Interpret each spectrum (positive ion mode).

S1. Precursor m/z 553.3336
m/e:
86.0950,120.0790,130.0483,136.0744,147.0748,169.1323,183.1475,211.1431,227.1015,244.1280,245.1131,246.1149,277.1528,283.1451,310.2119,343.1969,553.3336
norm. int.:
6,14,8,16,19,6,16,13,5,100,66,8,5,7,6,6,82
Tentatively CC(C)CC(N)C(=O)N1CCCC1C(=O)NC(C(=O)N1CCCC1C(=O)NC(CCC(N)=O)C(=O)O)C(C)C or a related isomer (C26H44N6O7, [M+H]+). Retention 142 s.
Peak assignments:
- m/z 86.0950 C5H12N+
- m/z 130.0483 C5H8NO3+
- m/z 136.0744 C8H10NO+
- m/z 147.0748 C5H11N2O3+
- m/z 169.1323 C9H17N2O+
- m/z 183.1475 C10H19N2O+
- m/z 211.1431 C11H19N2O2+
- m/z 244.1280 C10H18N3O4+
- m/z 277.1528 C15H21N2O3+
- m/z 283.1451 C22H19+
- m/z 553.3336 C26H45N6O7+ precursor
Chance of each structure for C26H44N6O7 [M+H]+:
- CC(C)CC(N)C(=O)N1CCCC1C(=O)NC(C(=O)N1CCCC1C(=O)NC(CCC(N)=O)C(=O)O)C(C)C 58%
- CCC(C)C(N)C(=O)N1CCCC1C(=O)NC(C(=O)N1CCCC1C(=O)NC(CCC(N)=O)C(=O)O)C(C)C (in silico) 5%
- not listed 37%

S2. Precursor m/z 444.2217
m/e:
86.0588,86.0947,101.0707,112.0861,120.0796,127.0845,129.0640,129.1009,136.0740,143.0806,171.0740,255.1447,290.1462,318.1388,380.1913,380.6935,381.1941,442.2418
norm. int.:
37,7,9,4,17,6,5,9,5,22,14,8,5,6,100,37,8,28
Small ions: 101.0707 C4H9N2O+, 86.0947 C5H12N+, 86.0588 C4H8NO+. No confident formula. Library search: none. Retention 132 s.

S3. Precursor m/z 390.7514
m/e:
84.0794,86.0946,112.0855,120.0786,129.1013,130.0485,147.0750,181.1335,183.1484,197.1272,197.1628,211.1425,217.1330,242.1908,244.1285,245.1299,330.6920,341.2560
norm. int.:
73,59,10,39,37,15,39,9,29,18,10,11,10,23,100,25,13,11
Small ions: 130.0485 C5H8NO3+, 86.0946 C5H12N+, 84.0794 C5H10N+. Possible markers: 86.0946 (leucine or isoleucine immonium), 84.0794 (lysine or pipecolate immonium). No confident formula. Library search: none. Retention 142 s.

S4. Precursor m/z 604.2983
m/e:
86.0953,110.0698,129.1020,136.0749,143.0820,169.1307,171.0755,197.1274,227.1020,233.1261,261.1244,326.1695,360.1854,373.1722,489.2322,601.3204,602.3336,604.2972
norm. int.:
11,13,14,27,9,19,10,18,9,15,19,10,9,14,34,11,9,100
Tentatively beta-casochemotide-1, CC(C)C(NC(=O)C1CCCN1C(=O)C(N)Cc1ccc(O)cc1)C(=O)NC(CCC(=O)O)C(=O)N1CCCC1C(=O)O or a related isomer (C29H41N5O9, [M+H]+). Class: Polypeptides. Retention 143 s.
Peak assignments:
- m/z 86.0953 C5H12N+
- m/z 110.0698 C5H8N3+
- m/z 129.1020 C6H13N2O+
- m/z 136.0749 C8H10NO+
- m/z 171.0755 C7H11N2O3+
- m/z 197.1274 C10H17N2O2+
- m/z 227.1020 C10H15N2O4+
- m/z 233.1261 C13H17N2O2+
- m/z 261.1244 C19H17O+
- m/z 360.1854 C14H26N5O6+
- m/z 373.1722 C20H25N2O5+
- m/z 489.2322 C24H33N4O7+
- m/z 604.2972 C29H42N5O9+ precursor
Chance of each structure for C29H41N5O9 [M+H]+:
- beta-casochemotide-1, CC(C)C(NC(=O)C1CCCN1C(=O)C(N)Cc1ccc(O)cc1)C(=O)NC(CCC(=O)O)C(=O)N1CCCC1C(=O)O 52%
- not listed 48%

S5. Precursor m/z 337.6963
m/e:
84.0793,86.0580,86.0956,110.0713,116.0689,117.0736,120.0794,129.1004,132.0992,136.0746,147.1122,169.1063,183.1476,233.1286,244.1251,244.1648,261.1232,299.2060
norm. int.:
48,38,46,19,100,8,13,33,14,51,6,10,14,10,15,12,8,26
Small ions: 116.0689 C5H10NO2+, 86.0956 C5H12N+, 84.0793 C5H10N+. Possible markers: 86.0956 (leucine or isoleucine immonium), 84.0793 (lysine or pipecolate immonium). No confident formula. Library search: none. Retention 137 s.

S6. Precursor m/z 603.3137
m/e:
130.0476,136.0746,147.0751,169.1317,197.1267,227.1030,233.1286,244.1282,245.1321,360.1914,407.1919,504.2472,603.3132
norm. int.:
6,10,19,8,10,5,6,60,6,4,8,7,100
Likely CC(C)C(N)C(=O)N1CCCC1C(=O)NC(Cc1ccc(O)cc1)C(=O)N1CCCC1C(=O)NC(CCC(N)=O)C(=O)O or a close isomer (C29H42N6O8, [M+H]+). Class: Polypeptides. Retention 134 s.
Peak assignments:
- m/z 136.0746 C8H10NO+
- m/z 147.0751 C5H11N2O3+
- m/z 169.1317 C9H17N2O+
- m/z 197.1267 C10H17N2O2+
- m/z 233.1286 C18H17+
- m/z 504.2472 C27H32N6O4+•
- m/z 603.3132 C29H43N6O8+ precursor
Chance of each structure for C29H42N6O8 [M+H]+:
- CC(C)C(N)C(=O)N1CCCC1C(=O)NC(Cc1ccc(O)cc1)C(=O)N1CCCC1C(=O)NC(CCC(N)=O)C(=O)O 77%
- not listed 23%

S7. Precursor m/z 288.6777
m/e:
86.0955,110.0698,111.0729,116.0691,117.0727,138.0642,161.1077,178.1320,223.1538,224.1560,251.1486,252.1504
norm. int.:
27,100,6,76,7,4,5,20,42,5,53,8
Small ions: 86.0955 C5H12N+. Possible markers: 86.0955 (leucine or isoleucine immonium). No confident formula. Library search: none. Retention 148 s.

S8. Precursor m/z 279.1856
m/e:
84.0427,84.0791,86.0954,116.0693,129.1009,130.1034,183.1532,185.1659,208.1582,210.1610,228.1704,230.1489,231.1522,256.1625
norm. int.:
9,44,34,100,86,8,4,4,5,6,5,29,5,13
Ion formula probably C19H23N2+. This scan alone may not settle the call. Much of the strong signal is not assigned to this ion. Retention 128 s.

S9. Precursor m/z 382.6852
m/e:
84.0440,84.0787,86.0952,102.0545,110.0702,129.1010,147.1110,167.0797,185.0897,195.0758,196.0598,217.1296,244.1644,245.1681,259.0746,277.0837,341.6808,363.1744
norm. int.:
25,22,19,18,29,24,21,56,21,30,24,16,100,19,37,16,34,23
Small ions: 147.1110 C6H15N2O2+, 102.0545 C4H8NO2+, 86.0952 C5H12N+, 84.0440 C4H6NO+. Possible markers: 86.0952 (leucine or isoleucine immonium), 84.0440 (glutamate or glutamine fragment). No confident formula. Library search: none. Retention 131 s.

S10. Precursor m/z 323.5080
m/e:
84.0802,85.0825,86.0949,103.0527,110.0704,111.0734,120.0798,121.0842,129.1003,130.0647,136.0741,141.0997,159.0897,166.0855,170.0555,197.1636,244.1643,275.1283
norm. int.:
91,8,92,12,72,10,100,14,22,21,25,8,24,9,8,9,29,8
Small ions: 86.0949 C5H12N+, 84.0802 C5H10N+. Possible markers: 86.0949 (leucine or isoleucine immonium), 84.0802 (lysine or pipecolate immonium). No confident formula. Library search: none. Retention 132 s.

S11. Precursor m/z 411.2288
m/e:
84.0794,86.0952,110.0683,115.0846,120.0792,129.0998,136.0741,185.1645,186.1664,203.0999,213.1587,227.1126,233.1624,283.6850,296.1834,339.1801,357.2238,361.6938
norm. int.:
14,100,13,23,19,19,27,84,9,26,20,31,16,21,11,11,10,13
Small ions: 115.0846 C5H11N2O+, 86.0952 C5H12N+, 84.0794 C5H10N+. Possible markers: 86.0952 (leucine or isoleucine immonium). Formula candidates: C24H31N2O4+ (score 0.13, explains 79%). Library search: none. Retention 131 s.

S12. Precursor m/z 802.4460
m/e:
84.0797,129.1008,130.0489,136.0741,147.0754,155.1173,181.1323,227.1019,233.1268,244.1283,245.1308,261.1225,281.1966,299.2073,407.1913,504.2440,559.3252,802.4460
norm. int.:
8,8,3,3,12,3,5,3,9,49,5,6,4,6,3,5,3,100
Small ions: 155.1173 C8H15N2O+, 130.0489 C5H8NO3+, 84.0797 C5H10N+. Possible markers: 84.0797 (lysine or pipecolate immonium). No confident formula. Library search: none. Retention 128 s.

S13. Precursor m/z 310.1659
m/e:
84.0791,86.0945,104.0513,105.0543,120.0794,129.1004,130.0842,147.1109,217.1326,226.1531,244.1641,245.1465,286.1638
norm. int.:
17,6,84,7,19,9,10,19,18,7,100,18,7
Small ions: 86.0945 C5H12N+, 84.0791 C5H10N+. Possible markers: 84.0791 (lysine or pipecolate immonium). No confident formula. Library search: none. Retention 141 s.

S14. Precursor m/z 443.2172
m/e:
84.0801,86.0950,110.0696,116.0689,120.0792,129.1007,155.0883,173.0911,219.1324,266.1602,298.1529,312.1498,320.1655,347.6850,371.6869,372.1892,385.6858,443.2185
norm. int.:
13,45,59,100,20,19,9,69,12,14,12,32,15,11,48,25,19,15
Small ions: 116.0689 C5H10NO2+, 86.0950 C5H12N+, 84.0801 C5H10N+. Possible markers: 86.0950 (leucine or isoleucine immonium). No confident formula. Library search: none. Retention 142 s.

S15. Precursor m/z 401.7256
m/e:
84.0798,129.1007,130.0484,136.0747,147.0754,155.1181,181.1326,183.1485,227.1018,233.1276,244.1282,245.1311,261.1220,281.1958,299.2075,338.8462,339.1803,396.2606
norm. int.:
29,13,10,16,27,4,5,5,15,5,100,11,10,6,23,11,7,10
Small ions: 130.0484 C5H8NO3+, 84.0798 C5H10N+. Possible markers: 84.0798 (lysine or pipecolate immonium). No confident formula. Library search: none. Retention 128 s.

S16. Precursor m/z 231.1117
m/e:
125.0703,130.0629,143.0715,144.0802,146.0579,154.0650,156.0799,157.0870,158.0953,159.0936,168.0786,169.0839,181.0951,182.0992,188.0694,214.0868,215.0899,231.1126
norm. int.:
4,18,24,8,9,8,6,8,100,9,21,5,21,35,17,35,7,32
Likely Tetrahydroharman-3-carboxylic acid, CC1NC(C(=O)O)Cc2c1[nH]c1ccccc21 (C13H14N2O2, [M+H]+). Class: Harmala alkaloids. Retention 127 s.
Peak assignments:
- m/z 125.0703 C6H9N2O+
- m/z 130.0629 C9H8N+ indolylmethyl (quinolinium)
- m/z 143.0715 C10H9N+•
- m/z 144.0802 C10H10N+ loss of C3H5NO2
- m/z 146.0579 C9H8NO+ loss of C4H7NO
- m/z 154.0650 C11H8N+ loss of C2H7NO2
- m/z 156.0799 C11H10N+ loss of C2H5NO2
- m/z 158.0953 C11H12N+ loss of C2H3NO2
- m/z 168.0786 C12H10N+ loss of CH5NO2
- m/z 181.0951 C9H13N2O2+ loss of C4H2
- m/z 188.0694 C11H10NO2+ loss of C2H5N
- m/z 231.1126 C13H15N2O2+ precursor
Chance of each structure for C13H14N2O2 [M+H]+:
- Tetrahydroharman-3-carboxylic acid, CC1NC(C(=O)O)Cc2c1[nH]c1ccccc21 83%
- not listed 17%

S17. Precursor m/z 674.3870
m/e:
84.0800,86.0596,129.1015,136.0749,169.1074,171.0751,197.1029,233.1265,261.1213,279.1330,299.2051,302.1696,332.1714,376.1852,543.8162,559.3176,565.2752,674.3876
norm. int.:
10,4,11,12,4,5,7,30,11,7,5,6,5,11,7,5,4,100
Small ions: 86.0596 C4H8NO+, 84.0800 C5H10N+. Possible markers: 84.0800 (lysine or pipecolate immonium). No confident formula. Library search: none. Retention 136 s.

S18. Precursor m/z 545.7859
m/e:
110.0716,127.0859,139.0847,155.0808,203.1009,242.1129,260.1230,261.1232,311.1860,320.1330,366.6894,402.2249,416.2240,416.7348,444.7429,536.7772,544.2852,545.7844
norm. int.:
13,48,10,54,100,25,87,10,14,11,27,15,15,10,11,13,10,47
No confident formula. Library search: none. Retention 131 s.

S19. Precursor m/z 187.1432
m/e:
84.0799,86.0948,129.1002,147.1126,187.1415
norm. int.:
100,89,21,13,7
C9H19N2O2+; most likely C9H18N2O2 as [M+H]+. No structure assigned. Class: Carboxylic acids and derivatives. Retention 129 s.
Peak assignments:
- m/z 84.0799 C5H10N+
- m/z 86.0948 C5H12N+
- m/z 129.1002 C6H13N2O+ loss of C3H6O
- m/z 147.1126 C6H15N2O2+ loss of C3H4
- m/z 187.1415 C9H19N2O2+ precursor

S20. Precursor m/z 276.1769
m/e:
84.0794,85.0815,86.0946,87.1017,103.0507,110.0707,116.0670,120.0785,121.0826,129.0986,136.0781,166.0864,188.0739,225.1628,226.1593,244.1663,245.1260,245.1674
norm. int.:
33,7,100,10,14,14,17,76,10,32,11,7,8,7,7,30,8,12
Small ions: 86.0946 C5H12N+, 84.0794 C5H10N+. Possible markers: 86.0946 (leucine or isoleucine immonium), 84.0794 (lysine or pipecolate immonium). Formula candidates: C17H26NS+ (score 0.19, explains 36%). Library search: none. Retention 133 s.

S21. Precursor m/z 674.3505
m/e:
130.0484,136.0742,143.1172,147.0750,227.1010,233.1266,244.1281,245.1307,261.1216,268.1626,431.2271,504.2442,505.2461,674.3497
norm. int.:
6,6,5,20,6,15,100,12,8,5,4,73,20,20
Tentatively CC(N)C(=O)NC(C(=O)N1CCCC1C(=O)NC(Cc1ccc(O)cc1)C(=O)N1CCCC1C(=O)NC(CCC(N)=O)C(=O)O)C(C)C or a related isomer (C32H47N7O9, [M+H]+). Retention 138 s.
Peak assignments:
- m/z 130.0484 C5H8NO3+
- m/z 136.0742 C8H10NO+
- m/z 143.1172 C7H15N2O+
- m/z 147.0750 C5H11N2O3+
- m/z 233.1266 C13H17N2O2+
- m/z 261.1216 C14H17N2O3+
- m/z 268.1626 C13H22N3O3+
- m/z 674.3497 C32H48N7O9+ precursor
Chance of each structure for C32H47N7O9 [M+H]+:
- CC(N)C(=O)NC(C(=O)N1CCCC1C(=O)NC(Cc1ccc(O)cc1)C(=O)N1CCCC1C(=O)NC(CCC(N)=O)C(=O)O)C(C)C 51%
- not listed 49%

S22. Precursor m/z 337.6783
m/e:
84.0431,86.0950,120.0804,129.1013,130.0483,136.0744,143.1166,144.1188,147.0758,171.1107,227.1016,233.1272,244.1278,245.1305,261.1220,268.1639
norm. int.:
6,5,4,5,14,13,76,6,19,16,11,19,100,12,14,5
Small ions: 130.0483 C5H8NO3+, 86.0950 C5H12N+. No confident formula. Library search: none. Retention 139 s.

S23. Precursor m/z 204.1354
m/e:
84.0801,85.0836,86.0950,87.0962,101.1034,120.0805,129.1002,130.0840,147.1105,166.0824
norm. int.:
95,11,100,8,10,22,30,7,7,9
Ion formula probably C8H18N3O3+. This spectrum alone may not be enough to confirm it. Retention 137 s.
Peak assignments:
- m/z 84.0801 C5H10N+
- m/z 86.0950 C5H12N+
- m/z 129.1002 C6H13N2O+ loss of C2H5NO2
- m/z 130.0840 C6H12NO2+ loss of C2H6N2O
- m/z 147.1105 C6H15N2O2+ loss of C2H3NO
Chance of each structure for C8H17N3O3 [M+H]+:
- GK dipeptide, NCCCCC(NC(=O)CN)C(=O)O 27%
- lysylglycine, NCCCCC(N)C(=O)NCC(=O)O 3%
- not listed 70%

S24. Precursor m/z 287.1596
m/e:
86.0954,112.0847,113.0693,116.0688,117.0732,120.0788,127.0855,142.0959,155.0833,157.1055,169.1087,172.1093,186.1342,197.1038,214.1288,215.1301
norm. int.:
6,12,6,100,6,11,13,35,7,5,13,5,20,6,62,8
Ion formula probably C13H23N2O5+. This spectrum alone may not be enough to confirm it. Retention 139 s.
Peak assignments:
- m/z 86.0954 C5H12N+
- m/z 113.0693 C5H9N2O+
- m/z 116.0688 C5H10NO2+
- m/z 127.0855 C6H11N2O+
- m/z 155.0833 C12H11+
- m/z 172.1093 C12H14N+

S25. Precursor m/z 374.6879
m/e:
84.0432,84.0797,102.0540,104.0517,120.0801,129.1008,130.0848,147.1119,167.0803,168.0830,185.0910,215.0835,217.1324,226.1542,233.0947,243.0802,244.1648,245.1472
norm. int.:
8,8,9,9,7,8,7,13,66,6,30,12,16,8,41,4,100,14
Small ions: 102.0540 C4H8NO2+, 84.0797 C5H10N+, 84.0432 C4H6NO+. No confident formula. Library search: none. Retention 143 s.

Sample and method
Study organism: Homo sapiens
Mass spectrometer: maXis
Preparation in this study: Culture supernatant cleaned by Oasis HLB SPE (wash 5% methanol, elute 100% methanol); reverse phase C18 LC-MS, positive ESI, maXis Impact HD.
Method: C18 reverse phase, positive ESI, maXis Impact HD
Material: culture supernatant
Strain: Veillonella sp. AS16
Medium: brain heart infusion broth
Setting: anaerobic
Extract: SPE, 100% methanol elution
Title: HMP cultures full set
Accession: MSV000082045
